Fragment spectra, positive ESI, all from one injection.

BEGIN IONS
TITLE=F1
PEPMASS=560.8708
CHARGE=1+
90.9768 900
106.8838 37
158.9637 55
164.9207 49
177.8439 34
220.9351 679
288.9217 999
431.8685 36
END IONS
Likely inorganic or metal-containing ion. RT = 0.3 min

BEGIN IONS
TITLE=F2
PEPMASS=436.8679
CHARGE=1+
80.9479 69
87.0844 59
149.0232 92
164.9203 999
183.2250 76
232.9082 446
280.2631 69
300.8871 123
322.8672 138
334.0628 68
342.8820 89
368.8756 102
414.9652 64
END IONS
Likely inorganic or metal-containing ion. RT = 0.3 min

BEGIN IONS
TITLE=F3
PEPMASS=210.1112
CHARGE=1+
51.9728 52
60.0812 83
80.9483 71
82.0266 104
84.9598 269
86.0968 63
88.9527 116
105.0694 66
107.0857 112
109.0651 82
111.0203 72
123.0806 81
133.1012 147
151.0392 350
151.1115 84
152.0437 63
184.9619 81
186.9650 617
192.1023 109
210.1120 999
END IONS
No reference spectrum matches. No formula scored well. Mass differences fit C3H9N to 151.0392. By mass alone: 86.0968 C5H12N+, 60.0812 C3H10N+. RT = 2.1 min

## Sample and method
Source: Philinopsis speciosa
Mass spectrometer: Q Exactive
Preparation in this study: C18 reversed-phase UHPLC, Thermo Q Exactive, positive mode LC-MS/MS.
Run details: method: C18 RP UHPLC, positive LC-MS/MS, Q Exactive
Study: Kulomo-related molecule 94NPD1
